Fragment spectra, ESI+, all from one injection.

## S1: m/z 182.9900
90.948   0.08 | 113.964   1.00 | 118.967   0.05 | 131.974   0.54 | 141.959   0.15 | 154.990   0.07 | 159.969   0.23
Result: Reads as inorganic or metal-containing ion. Estimated probability 0.80. Elutes at 620 s.

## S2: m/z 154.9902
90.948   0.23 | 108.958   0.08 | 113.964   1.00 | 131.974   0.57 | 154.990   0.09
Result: Reads as inorganic or metal-containing ion. Estimated probability 0.80. Elutes at 621 s.

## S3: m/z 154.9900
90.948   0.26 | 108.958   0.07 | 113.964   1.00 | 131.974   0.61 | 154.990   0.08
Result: Reads as inorganic or metal-containing ion. Estimated probability 0.80. Elutes at 598 s.

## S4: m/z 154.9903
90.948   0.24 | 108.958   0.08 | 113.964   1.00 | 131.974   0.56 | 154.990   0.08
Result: Reads as inorganic or metal-containing ion. Estimated probability 0.80. Elutes at 604 s.

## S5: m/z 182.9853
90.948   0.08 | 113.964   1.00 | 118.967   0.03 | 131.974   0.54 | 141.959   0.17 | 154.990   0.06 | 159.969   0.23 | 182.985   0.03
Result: Reads as inorganic or metal-containing ion. Estimated probability 0.80. Elutes at 591 s.

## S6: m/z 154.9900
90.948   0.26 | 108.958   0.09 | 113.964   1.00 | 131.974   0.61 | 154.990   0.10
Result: Reads as inorganic or metal-containing ion. Estimated probability 0.80. Elutes at 645 s.

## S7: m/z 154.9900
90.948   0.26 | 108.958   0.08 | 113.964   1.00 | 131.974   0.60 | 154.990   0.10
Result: Reads as inorganic or metal-containing ion. Estimated probability 0.80. Elutes at 651 s.

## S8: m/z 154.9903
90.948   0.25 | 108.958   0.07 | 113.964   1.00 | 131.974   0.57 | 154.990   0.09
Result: Reads as inorganic or metal-containing ion. Estimated probability 0.80. Elutes at 610 s.

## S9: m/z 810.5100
79.054   0.11 <C6H7+> | 81.070   0.08 <C6H9+> | 85.101   0.19 <C6H13+> | 87.044   0.33 <C4H7O2+> | 89.060   1.00 | 91.054   0.18 <C7H7+> | 93.070   0.14 <C7H9+> | 95.086   0.09 <C7H11+> | 105.070   0.13 <C8H9+> | 107.085   0.08 <C8H11+> | 117.070   0.11 <C9H9+> | 119.086   0.09 <C9H11+> | 121.065   0.14 <C8H9O+> | 131.071   0.11 <C6H11O3+> | 131.086   0.13 <C10H11+> | 133.086   0.64 | 145.101   0.06 <C11H13+> | 147.081   0.10 <C10H11O+> | 149.096   0.07 <C10H13O+> | 165.091   0.05 <C10H13O2+> | 175.097   0.06 <C8H15O4+> | 177.113   0.15 | 184.073   0.21 <C5H15NO4P+> | 247.206   0.28 <C17H27O+> | 291.232   0.28 <C19H31O2+> | 385.274   0.10 <C25H37O3+> | 447.347   0.10 <C28H47O4+> | 669.489   0.22 <C45H65O4+>
Result: Ion formula C47H73NO8P+; adduct and structure open. This scan alone may not settle the call. Estimated probability 0.91. Elutes at 634 s.

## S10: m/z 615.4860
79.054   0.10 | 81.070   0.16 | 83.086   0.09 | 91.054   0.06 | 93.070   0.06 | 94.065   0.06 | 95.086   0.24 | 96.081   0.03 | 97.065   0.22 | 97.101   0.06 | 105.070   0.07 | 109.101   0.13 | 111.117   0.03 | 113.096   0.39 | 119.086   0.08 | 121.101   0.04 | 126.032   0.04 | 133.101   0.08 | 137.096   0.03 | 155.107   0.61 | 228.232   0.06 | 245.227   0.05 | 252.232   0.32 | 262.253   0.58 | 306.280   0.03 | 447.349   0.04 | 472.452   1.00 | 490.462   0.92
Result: Small ions: 155.107 C9H15O2+, 133.101 C10H13+, 119.086 C9H11+, 113.096 C7H13O+, 109.101 C8H13+, 105.070 C8H9+, 97.101 C7H13+, 97.065 C6H9O+, 95.086 C7H11+, 94.065 C6H8N+, 93.070 C7H9+, 91.054 C7H7+, 83.086 C6H11+, 81.070 C6H9+, 79.054 C6H7+. Formula candidates: C34H68N2O5P+, score 0.23; C41H63N2O2+, score 0.10. Elutes at 640 s.

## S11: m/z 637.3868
95.049   0.01 <C6H7O+> | 122.034   0.01 | 134.070   0.03 | 148.014   0.07 <C6H5NaO3+•> | 174.962   0.01 | 177.089   0.13 <C9H14NaO2+> | 184.073   0.01 <C9H12O4+•> | 249.144   0.01 | 259.131   0.01 <C14H20NaO3+> | 261.146   0.01 <C14H22NaO3+> | 273.146   0.04 <C15H22NaO3+> | 274.155   0.01 | 275.168   0.01 | 311.162   0.04 <C18H24NaO3+> | 326.182   0.01 | 335.255   0.02 <C19H36NaO3+> | 351.193   0.01 <C21H28NaO3+> | 363.287   0.03 <C21H40NaO3+> | 365.210   0.01 <C22H30NaO3+> | 366.216   0.01 | 391.228   0.01 <C26H31O3+> | 497.266   0.01 <C31H38NaO4+> | 512.444   0.06 | 530.456   0.05 | 545.324   0.09 <C33H46NaO5+ (C7H8 lost)> | 637.385   1.00 <C40H54NaO5+ (precursor)>
Result: Ion C40H54NaO5+, likely [M+Na]+ of C40H54O5; structure open. Another ion of the same compound would help confirm this. Estimated probability 0.72. Elutes at 646 s.

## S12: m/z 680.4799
327.078   0.13 <C18H16O4P+> | 383.141   0.33 <C22H24O4P+> | 439.204   0.56 <C26H32O4P+> | 495.266   1.00 <C30H40O4P+> | 551.329   0.42 <C34H48O4P+> | 607.392   0.44 <C38H56O4P+ (C4H11N lost)> | 663.455   0.24 <C42H64O4P+ (NH3 lost)>
Result: [M+NH4]+ of C42H63O4P, probably Tris(2,4-di-tert-butylphenyl)phosphate, CC(C)(C)c1ccc(OP(=O)(Oc2ccc(C(C)(C)C)cc2C(C)(C)C)Oc2ccc(C(C)(C)C)cc2C(C)(C)C)c(C(C)(C)C)c1. Class: Organic phosphoric acids and derivatives. Estimated probability 0.84. Elutes at 677 s.
Possible structures for C42H63O4P [M+NH4]+ (probability): 0.84 Tris(2,4-di-tert-butylphenyl)phosphate, CC(C)(C)c1ccc(OP(=O)(Oc2ccc(C(C)(C)C)cc2C(C)(C)C)Oc2ccc(C(C)(C)C)cc2C(C)(C)C)c(C(C)(C)C)c1; 0.16 other

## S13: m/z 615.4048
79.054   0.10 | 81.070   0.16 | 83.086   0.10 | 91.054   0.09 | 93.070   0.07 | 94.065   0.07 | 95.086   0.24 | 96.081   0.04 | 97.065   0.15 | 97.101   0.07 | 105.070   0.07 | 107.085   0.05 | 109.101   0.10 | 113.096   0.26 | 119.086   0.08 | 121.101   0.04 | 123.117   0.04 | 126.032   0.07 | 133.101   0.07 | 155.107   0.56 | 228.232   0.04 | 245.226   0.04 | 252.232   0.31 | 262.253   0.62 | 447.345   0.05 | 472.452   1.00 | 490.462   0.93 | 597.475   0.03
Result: Ion formula probably C40H55O5+. This scan alone may not settle the call. Much of the strong signal is not assigned to this ion. Elutes at 642 s.

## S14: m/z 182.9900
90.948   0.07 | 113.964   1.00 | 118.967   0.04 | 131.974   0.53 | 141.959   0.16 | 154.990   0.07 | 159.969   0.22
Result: Reads as inorganic or metal-containing ion. Estimated probability 0.80. Elutes at 614 s.

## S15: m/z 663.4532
327.078   0.29 <C18H16O4P+> | 383.141   0.42 <C22H24O4P+> | 439.203   0.64 <C26H32O4P+> | 495.266   1.00 <C30H40O4P+> | 551.329   0.46 <C34H48O4P+> | 607.392   0.28 <C38H56O4P+ (C4H8 lost)> | 663.452   0.07 <C42H64O4P+ (precursor)>
Result: [M+H]+ of C42H63O4P, probably Tris(2,4-di-tert-butylphenyl)phosphate, CC(C)(C)c1ccc(OP(=O)(Oc2ccc(C(C)(C)C)cc2C(C)(C)C)Oc2ccc(C(C)(C)C)cc2C(C)(C)C)c(C(C)(C)C)c1. Class: Organic phosphoric acids and derivatives. Estimated probability 0.77. Elutes at 678 s.
Possible structures for C42H63O4P [M+H]+ (probability): 0.77 Tris(2,4-di-tert-butylphenyl)phosphate, CC(C)(C)c1ccc(OP(=O)(Oc2ccc(C(C)(C)C)cc2C(C)(C)C)Oc2ccc(C(C)(C)C)cc2C(C)(C)C)c(C(C)(C)C)c1; 0.04 tris(3,5-ditert-butylphenyl) phosphate, CC(C)(C)c1cc(OP(=O)(Oc2cc(C(C)(C)C)cc(C(C)(C)C)c2)Oc2cc(C(C)(C)C)cc(C(C)(C)C)c2)cc(C(C)(C)C)c1; 0.19 other

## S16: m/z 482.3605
86.096   0.10 <C5H12N+> | 104.107   1.00 <C5H14NO+> | 125.000   0.05 <C2H6O4P+> | 184.073   0.13 <C5H15NO4P+> | 482.361   0.19 <C24H53NO6P+ (precursor)>
Result: Likely the lipid LPC O-16:0 (C24H52NO6P, [M+H]+). Estimated probability 0.84. Elutes at 626 s.

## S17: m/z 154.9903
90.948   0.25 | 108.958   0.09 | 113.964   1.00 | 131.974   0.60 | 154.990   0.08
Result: Reads as inorganic or metal-containing ion. Estimated probability 0.80. Elutes at 593 s.

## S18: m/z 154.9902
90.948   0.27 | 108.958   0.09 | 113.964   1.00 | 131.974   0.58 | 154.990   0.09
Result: Reads as inorganic or metal-containing ion. Estimated probability 0.80. Elutes at 615 s.

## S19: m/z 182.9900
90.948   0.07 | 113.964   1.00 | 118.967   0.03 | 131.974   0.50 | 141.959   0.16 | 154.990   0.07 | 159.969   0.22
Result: Reads as inorganic or metal-containing ion. Estimated probability 0.80. Elutes at 603 s.

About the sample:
Source given for the study: environmental samples
MS platform: Q Exactive
Material: seawater dissolved organic matter
Extract: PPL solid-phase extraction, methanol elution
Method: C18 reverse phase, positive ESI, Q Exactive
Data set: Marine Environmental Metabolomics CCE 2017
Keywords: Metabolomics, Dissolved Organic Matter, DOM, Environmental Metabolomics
